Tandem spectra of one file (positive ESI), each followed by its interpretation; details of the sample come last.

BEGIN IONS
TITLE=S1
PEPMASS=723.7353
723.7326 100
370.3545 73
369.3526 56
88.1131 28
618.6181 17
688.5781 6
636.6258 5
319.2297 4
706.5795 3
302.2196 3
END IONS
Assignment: Fragments with one fitting formula: 88.1131 C5H14N+. Formula candidates: C46H95N2O3+, score 0.40. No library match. Retention 8.7 min.

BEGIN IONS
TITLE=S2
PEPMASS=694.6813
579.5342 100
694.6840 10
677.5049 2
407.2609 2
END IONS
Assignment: Reads as inorganic or metal-containing ion. Confidence 0.80. Retention 8.7 min.

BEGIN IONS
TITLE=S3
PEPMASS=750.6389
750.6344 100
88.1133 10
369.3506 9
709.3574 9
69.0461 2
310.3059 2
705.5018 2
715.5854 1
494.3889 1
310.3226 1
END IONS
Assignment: Fragments with one fitting formula: 88.1133 C5H14N+. No confident formula. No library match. Retention 8.7 min.

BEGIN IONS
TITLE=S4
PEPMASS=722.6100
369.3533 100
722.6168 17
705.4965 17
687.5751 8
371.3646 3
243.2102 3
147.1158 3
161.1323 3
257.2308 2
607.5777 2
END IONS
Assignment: Probably CE 20:4;O2, C47H76O4, as [M+NH4]+. Confidence 0.90. Retention 8.7 min.
Fragment ions: 369.3533 C27H45+ | 687.5751 C47H75O3+ (loss of H2O + NH3) | 722.6168 precursor

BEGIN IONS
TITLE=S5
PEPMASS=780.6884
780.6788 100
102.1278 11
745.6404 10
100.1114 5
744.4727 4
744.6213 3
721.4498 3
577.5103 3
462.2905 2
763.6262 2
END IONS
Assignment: Fragments with one fitting formula: 102.1278 C6H16N+. No confident formula. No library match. Retention 8.7 min.

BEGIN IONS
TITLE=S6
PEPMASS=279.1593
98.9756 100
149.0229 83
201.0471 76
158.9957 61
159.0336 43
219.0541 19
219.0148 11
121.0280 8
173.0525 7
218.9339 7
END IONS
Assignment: Likely calcium adduct ion: CaC10H27N2O4+. Confidence 0.73. Retention 8.8 min.

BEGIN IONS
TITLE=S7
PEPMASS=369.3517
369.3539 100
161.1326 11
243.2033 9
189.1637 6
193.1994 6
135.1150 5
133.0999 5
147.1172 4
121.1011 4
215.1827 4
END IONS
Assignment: Best ion formula, uncertain: C27H45+. Retention 8.8 min.

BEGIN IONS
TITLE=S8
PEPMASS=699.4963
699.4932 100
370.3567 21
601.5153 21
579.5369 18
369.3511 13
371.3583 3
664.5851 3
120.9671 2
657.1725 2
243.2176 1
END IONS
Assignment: Probably PA 34:0, C37H73O8P, as [M+Na]+. Confidence 0.81. Retention 8.8 min.
Fragment ions: 579.5369 C35H72NaO4+ (loss of C2HO4P) | 601.5153 C37H70NaO4+ (loss of H3PO4) | 699.4932 precursor

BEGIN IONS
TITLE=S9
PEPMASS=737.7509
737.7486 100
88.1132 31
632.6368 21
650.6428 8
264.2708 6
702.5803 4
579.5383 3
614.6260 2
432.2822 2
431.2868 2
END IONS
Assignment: Fragments with one fitting formula: 88.1132 C5H14N+. Formula candidates: C47H97N2O3+, score 0.30. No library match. Retention 8.8 min.

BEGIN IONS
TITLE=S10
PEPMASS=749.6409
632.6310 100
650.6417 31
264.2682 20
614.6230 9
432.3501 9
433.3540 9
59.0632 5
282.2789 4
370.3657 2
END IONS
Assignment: Ion formula C45H85N2O6+; adduct and structure open. Another ion of the same compound would help confirm this. Retention 8.9 min.

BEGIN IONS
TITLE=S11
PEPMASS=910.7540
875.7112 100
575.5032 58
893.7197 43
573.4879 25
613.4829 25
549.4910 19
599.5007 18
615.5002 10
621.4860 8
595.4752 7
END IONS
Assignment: Likely formula C57H96O7 ([M+NH4]+, ion C57H100NO7+). Likely class: Glycerolipids. Confidence 0.92. Retention 8.9 min.
Fragment ions: 549.4910 C35H65O4+ | 573.4879 C37H65O4+ | 575.5032 C37H67O4+ | 595.4752 C39H63O4+ | 613.4829 C39H65O5+ | 615.5002 C39H67O5+ | 875.7112 C57H95O6+ (loss of H2O + NH3)

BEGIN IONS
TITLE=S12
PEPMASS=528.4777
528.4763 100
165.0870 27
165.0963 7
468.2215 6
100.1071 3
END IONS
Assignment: Best ion formula, uncertain: C35H62NO2+. This scan alone may not settle the call. Retention 8.9 min.

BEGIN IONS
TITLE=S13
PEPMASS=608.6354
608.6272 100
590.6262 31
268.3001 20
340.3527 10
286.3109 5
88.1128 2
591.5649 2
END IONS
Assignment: Mass differences fit H2O to 590.6262. Fragments with one fitting formula: 88.1128 C5H14N+. No confident formula. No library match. Retention 8.9 min.

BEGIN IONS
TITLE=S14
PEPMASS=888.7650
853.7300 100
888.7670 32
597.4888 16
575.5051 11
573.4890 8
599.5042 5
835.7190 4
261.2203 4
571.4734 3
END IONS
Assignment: Likely formula C55H98O7 ([M+NH4]+, ion C55H102NO7+). Likely class: Glycerolipids. Confidence 0.99. Retention 9.0 min.
Fragment ions: 573.4890 C37H65O4+ | 575.5051 C37H67O4+ | 599.5042 C39H67O4+ | 835.7190 C55H95O5+ (loss of 2 H2O + NH3) | 853.7300 C55H97O6+ (loss of H2O + NH3) | 888.7670 precursor

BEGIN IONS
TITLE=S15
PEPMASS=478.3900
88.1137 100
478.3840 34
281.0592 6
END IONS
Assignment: Best ion formula, uncertain: C29H52NO4+. Much of the strong signal is not assigned to this ion. Retention 9.0 min.

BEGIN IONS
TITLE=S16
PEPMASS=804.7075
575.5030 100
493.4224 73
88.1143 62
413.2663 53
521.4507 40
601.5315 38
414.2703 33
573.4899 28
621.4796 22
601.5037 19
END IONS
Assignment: Ion formula C50H94NO6+; adduct and structure open. Retention 9.0 min.

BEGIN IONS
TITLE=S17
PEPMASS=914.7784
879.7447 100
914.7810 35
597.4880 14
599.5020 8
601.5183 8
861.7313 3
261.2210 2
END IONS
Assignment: Best ion formula, uncertain: C57H104NO7+. Retention 9.0 min.
Fragment ions: 597.4880 C39H65O4+ | 599.5020 C39H67O4+ | 601.5183 C39H69O4+ | 879.7447 C57H99O6+ (loss of H2O + NH3) | 914.7810 precursor

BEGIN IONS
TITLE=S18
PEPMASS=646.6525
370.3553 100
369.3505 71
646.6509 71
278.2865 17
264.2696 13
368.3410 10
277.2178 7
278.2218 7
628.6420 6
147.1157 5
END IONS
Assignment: Best ion formula, uncertain: C43H84NO2+. Much of the strong signal is not assigned to this ion. Retention 9.0 min.

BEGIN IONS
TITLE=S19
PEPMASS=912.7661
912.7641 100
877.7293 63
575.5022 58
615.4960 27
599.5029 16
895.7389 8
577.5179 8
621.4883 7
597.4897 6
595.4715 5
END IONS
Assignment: Best ion formula, uncertain: C57H102NO7+. Retention 9.0 min.
Fragment ions: 575.5022 C37H67O4+ | 577.5179 C37H69O4+ | 595.4715 C39H63O4+ | 597.4897 C39H65O4+ | 599.5029 C39H67O4+ | 877.7293 C57H97O6+ (loss of H2O + NH3) | 895.7389 C57H99O7+ (loss of NH3) | 912.7641 precursor

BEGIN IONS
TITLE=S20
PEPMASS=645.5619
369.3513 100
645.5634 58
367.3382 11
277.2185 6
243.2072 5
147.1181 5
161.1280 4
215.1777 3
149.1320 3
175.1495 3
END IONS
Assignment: Tentatively the lipid CE 18:4 (C45H72O2, [M+H]+). Confidence 0.60. Retention 9.1 min.
Fragment ions: 147.1181 C11H15+ | 277.2185 C18H29O2+ | 367.3382 C27H43+ | 369.3513 C27H45+ | 645.5634 precursor

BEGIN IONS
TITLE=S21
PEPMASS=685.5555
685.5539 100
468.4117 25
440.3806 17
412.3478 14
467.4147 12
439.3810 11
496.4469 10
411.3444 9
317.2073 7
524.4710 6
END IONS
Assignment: Ion formula C45H74NaO3+; adduct and structure open. Another ion of the same compound would help confirm this. Retention 9.1 min.

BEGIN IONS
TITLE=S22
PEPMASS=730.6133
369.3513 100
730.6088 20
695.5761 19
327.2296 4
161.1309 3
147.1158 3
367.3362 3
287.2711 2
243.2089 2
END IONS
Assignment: Best ion formula, uncertain: C47H81NNaO3+. Another ion of the same compound would help confirm this. Confidence 0.66. Retention 9.1 min.

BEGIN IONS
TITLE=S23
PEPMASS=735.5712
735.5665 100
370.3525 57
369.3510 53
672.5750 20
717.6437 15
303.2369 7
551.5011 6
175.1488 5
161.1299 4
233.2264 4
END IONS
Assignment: Ion formula C49H76NaO3+; adduct and structure open. Another ion of the same compound would help confirm this. Retention 9.2 min.

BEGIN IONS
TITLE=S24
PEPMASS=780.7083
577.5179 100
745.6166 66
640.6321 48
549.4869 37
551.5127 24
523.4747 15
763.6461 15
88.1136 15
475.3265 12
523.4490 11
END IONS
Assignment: Best ion formula, uncertain: C48H94NO6+. Retention 9.2 min.

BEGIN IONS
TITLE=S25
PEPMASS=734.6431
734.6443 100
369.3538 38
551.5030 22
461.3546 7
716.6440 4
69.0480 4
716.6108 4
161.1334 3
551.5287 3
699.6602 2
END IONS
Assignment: Best ion formula, uncertain: C49H84NO3+. Confidence 0.53. Retention 9.2 min.
Fragment ions: 161.1334 C12H17+ | 369.3538 C27H45+ | 734.6443 precursor

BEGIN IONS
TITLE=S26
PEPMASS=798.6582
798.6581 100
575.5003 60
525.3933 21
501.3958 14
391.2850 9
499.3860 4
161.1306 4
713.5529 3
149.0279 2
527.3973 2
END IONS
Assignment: Best ion formula, uncertain: C50H88NO6+. Retention 9.3 min.

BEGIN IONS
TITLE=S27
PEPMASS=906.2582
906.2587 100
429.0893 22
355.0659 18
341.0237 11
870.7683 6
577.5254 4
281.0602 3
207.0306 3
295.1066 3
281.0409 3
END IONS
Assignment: Reads as siloxane background ion. Confidence 0.95. Retention 9.3 min.

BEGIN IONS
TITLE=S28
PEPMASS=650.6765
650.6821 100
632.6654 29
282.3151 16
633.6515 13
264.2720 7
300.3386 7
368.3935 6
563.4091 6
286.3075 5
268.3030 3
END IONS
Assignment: Mass differences fit NH3 to 633.6515, H2O to 632.6654. No confident formula. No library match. Retention 9.4 min.

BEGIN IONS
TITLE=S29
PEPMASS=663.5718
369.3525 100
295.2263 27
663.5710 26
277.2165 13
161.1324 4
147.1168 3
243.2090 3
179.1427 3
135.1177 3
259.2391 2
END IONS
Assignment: Likely formula C45H74O3 ([M+H]+, ion C45H75O3+). Likely class: Steroids and steroid derivatives. Confidence 1.00. Retention 9.4 min.
Fragment ions: 277.2165 C18H29O2+ | 295.2263 C18H31O3+ | 369.3525 C27H45+ | 663.5710 precursor
Candidates for C45H74O3 [M+H]+, with the chance of each: CCCCCc1oc(CCCCCCC(=O)OC2CCC3(C)C(=CCC4C3CCC3(C)C(C(C)CCCC(C)C)CCC43)C2)c(C)c1C 0.14 | not listed 0.86

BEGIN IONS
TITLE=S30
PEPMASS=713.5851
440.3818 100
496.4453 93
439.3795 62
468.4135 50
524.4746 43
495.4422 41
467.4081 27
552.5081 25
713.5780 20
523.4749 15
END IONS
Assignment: Ion formula C47H78NaO3+; adduct and structure open. Another ion of the same compound would help confirm this. Much of the strong signal is not assigned to this ion. Retention 9.4 min.

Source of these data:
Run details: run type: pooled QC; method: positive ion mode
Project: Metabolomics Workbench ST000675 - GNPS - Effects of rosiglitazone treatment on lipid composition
